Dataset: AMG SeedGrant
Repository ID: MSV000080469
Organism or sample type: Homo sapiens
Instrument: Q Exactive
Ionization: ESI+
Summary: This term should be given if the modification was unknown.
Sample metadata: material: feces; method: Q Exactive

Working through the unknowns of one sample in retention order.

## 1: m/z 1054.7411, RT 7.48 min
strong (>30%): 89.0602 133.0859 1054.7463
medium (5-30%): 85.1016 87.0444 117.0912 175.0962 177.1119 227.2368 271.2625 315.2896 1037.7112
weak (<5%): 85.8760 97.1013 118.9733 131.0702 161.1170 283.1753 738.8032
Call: By mass alone: 133.0859 C6H13O3+, 117.0912 C6H13O2+, 89.0602 C4H9O2+, 87.0444 C4H7O2+, 85.1016 C6H13+. Possible markers: 133.0859 (polyethylene glycol unit), 89.0602 (polyethylene glycol unit).

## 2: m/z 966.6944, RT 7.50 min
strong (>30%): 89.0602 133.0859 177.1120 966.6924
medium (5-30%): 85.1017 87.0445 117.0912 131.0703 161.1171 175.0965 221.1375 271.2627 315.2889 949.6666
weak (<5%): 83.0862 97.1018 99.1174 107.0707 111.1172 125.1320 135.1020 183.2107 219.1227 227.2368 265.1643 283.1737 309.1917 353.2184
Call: By mass alone: 133.0859 C6H13O3+, 131.0703 C6H11O3+, 117.0912 C6H13O2+, 89.0602 C4H9O2+, 87.0445 C4H7O2+, 85.1017 C6H13+. Possible markers: 133.0859 (polyethylene glycol unit), 89.0602 (polyethylene glycol unit).

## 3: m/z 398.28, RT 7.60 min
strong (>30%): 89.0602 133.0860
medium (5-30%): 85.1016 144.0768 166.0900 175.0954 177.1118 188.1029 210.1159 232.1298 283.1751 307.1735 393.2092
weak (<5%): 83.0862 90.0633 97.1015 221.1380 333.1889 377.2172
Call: By mass alone: 144.0768 C5H10N3O2+, 133.0860 C6H13O3+, 89.0602 C4H9O2+, 85.1016 C6H13+. Possible markers: 133.0860 (polyethylene glycol unit), 89.0602 (polyethylene glycol unit).

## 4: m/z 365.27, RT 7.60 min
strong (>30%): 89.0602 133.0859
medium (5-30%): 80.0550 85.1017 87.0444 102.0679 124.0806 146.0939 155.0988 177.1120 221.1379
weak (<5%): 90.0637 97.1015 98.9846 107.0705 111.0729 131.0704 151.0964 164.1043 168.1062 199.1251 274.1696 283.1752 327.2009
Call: By mass alone: 133.0859 C6H13O3+, 89.0602 C4H9O2+, 87.0444 C4H7O2+, 85.1017 C6H13+. Possible markers: 133.0859 (polyethylene glycol unit), 89.0602 (polyethylene glycol unit).

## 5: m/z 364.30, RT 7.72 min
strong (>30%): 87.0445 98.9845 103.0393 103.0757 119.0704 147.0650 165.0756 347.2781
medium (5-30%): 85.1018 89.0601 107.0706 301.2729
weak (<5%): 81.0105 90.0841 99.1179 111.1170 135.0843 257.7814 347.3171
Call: By mass alone: 119.0704 C5H11O3+, 107.0706 C4H11O3+, 103.0757 C5H11O2+, 103.0393 C4H7O3+, 89.0601 C4H9O2+, 87.0445 C4H7O2+, 85.1018 C6H13+.

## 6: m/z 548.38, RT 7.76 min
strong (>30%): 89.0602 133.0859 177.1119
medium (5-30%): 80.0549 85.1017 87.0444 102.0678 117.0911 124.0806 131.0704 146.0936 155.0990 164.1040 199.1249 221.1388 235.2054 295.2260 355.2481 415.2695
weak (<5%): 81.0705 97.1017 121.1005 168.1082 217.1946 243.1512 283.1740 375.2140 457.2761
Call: By mass alone: 133.0859 C6H13O3+, 131.0704 C6H11O3+, 117.0911 C6H13O2+, 89.0602 C4H9O2+, 87.0444 C4H7O2+, 85.1017 C6H13+. Possible markers: 133.0859 (polyethylene glycol unit), 89.0602 (polyethylene glycol unit).

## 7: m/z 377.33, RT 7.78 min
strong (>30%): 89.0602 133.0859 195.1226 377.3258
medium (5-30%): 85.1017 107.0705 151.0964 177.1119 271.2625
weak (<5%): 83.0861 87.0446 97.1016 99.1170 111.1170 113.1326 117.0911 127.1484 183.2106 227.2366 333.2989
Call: By mass alone: 133.0859 C6H13O3+, 107.0705 C4H11O3+, 89.0602 C4H9O2+, 85.1017 C6H13+. Possible markers: 133.0859 (polyethylene glycol unit), 89.0602 (polyethylene glycol unit).

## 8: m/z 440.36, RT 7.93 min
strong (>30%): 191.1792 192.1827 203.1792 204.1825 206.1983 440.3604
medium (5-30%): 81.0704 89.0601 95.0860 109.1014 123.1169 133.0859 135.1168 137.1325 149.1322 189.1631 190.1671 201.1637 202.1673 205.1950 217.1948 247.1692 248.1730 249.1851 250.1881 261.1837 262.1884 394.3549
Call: The ion is C30H47O2+. The selected precursor is its M+1 isotope peak. Estimated probability 0.98.

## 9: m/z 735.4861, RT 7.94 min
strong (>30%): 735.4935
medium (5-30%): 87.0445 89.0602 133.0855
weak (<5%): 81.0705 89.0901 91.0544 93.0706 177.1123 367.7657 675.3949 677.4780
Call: By mass alone: 93.0706 C7H9+, 91.0544 C7H7+, 89.0602 C4H9O2+, 87.0445 C4H7O2+, 81.0705 C6H9+. Possible markers: 89.0602 (polyethylene glycol unit).

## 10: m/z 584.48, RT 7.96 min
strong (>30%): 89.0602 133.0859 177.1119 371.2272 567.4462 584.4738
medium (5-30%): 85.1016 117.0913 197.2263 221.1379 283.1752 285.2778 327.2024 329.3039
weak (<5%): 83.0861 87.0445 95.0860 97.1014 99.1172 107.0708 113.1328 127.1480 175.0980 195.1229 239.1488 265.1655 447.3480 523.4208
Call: By mass alone: 133.0859 C6H13O3+, 117.0913 C6H13O2+, 89.0602 C4H9O2+, 85.1016 C6H13+. Possible markers: 133.0859 (polyethylene glycol unit), 89.0602 (polyethylene glycol unit).

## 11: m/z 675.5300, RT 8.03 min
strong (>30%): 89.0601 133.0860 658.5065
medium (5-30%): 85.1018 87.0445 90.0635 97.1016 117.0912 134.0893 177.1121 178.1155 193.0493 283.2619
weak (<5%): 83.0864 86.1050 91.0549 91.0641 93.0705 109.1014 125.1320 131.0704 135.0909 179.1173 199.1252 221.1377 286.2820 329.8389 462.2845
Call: By mass alone: 133.0860 C6H13O3+, 117.0912 C6H13O2+, 97.1016 C7H13+, 89.0601 C4H9O2+, 87.0445 C4H7O2+, 85.1018 C6H13+. Possible markers: 133.0860 (polyethylene glycol unit), 89.0601 (polyethylene glycol unit).

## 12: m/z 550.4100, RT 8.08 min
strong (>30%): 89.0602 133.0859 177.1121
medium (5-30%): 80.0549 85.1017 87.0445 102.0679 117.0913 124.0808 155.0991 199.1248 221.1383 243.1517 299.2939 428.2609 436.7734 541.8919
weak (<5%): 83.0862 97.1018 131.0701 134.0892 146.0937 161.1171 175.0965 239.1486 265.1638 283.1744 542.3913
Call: By mass alone: 133.0859 C6H13O3+, 117.0913 C6H13O2+, 89.0602 C4H9O2+, 87.0445 C4H7O2+, 85.1017 C6H13+. Possible markers: 133.0859 (polyethylene glycol unit), 89.0602 (polyethylene glycol unit).

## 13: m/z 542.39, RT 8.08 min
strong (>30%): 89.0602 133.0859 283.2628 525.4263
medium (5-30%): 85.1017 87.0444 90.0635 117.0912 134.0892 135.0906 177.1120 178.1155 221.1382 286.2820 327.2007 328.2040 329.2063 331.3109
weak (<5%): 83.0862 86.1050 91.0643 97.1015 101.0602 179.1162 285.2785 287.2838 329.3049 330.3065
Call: By mass alone: 133.0859 C6H13O3+, 117.0912 C6H13O2+, 89.0602 C4H9O2+, 87.0444 C4H7O2+, 85.1017 C6H13+. Possible markers: 133.0859 (polyethylene glycol unit), 89.0602 (polyethylene glycol unit).

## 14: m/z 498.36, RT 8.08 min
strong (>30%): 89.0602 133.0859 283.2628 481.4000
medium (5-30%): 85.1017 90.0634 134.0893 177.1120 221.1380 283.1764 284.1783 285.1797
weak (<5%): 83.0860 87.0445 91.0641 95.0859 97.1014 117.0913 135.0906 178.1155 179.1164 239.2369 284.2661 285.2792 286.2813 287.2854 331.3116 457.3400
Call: By mass alone: 133.0859 C6H13O3+, 89.0602 C4H9O2+, 85.1017 C6H13+. Possible markers: 133.0859 (polyethylene glycol unit), 89.0602 (polyethylene glycol unit).

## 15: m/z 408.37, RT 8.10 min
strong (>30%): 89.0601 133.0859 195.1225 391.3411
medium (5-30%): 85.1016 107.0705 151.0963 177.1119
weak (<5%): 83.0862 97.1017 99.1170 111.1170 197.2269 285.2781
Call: By mass alone: 133.0859 C6H13O3+, 107.0705 C4H11O3+, 89.0601 C4H9O2+, 85.1016 C6H13+. Possible markers: 133.0859 (polyethylene glycol unit), 89.0601 (polyethylene glycol unit).

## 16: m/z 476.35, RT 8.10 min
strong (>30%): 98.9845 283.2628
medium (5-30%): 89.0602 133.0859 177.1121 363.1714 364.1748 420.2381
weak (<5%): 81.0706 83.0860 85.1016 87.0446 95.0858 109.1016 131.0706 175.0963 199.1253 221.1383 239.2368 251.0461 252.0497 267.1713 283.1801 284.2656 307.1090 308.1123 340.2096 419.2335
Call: By mass alone: 133.0859 C6H13O3+, 89.0602 C4H9O2+. Possible markers: 133.0859 (polyethylene glycol unit), 89.0602 (polyethylene glycol unit).

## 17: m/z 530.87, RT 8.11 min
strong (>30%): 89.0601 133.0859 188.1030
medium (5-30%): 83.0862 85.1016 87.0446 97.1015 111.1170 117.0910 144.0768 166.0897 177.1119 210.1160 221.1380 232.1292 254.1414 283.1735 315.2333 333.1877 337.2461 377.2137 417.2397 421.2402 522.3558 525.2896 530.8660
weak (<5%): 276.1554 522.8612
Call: By mass alone: 144.0768 C5H10N3O2+, 133.0859 C6H13O3+, 117.0910 C6H13O2+, 111.1170 C8H15+, 97.1015 C7H13+, 89.0601 C4H9O2+, 85.1016 C6H13+, 83.0862 C6H11+. Possible markers: 133.0859 (polyethylene glycol unit), 89.0601 (polyethylene glycol unit).

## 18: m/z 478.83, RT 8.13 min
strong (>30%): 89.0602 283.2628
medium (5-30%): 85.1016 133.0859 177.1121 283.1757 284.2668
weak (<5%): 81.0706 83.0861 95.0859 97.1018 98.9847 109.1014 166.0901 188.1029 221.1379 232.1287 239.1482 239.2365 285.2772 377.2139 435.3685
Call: By mass alone: 133.0859 C6H13O3+, 89.0602 C4H9O2+, 85.1016 C6H13+. Possible markers: 133.0859 (polyethylene glycol unit), 89.0602 (polyethylene glycol unit).

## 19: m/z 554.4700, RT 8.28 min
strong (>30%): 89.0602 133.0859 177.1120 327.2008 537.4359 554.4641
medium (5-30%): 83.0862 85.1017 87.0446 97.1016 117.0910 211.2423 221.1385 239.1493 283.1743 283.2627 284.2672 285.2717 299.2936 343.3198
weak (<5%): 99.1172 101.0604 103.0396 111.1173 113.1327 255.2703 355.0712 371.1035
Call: By mass alone: 133.0859 C6H13O3+, 117.0910 C6H13O2+, 97.1016 C7H13+, 89.0602 C4H9O2+, 87.0446 C4H7O2+, 85.1017 C6H13+, 83.0862 C6H11+. Possible markers: 133.0859 (polyethylene glycol unit), 89.0602 (polyethylene glycol unit).
